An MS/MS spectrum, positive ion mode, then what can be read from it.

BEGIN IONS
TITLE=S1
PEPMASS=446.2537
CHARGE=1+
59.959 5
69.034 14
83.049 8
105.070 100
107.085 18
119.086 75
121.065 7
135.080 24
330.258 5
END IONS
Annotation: Composition C25H36NO6+; not identified further. This scan alone may not settle the call. It comes off at 404 s.
Peak assignments: 69.034: C4H5O+ | 83.049: C5H7O+ | 105.070: C8H9+ | 107.085: C8H11+ | 119.086: C9H11+ | 121.065: C8H9O+ | 135.080: C9H11O+

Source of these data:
Source: Homo sapiens
Mass spectrometer: Q Exactive
Clinical group: cystic fibrosis
Dataset: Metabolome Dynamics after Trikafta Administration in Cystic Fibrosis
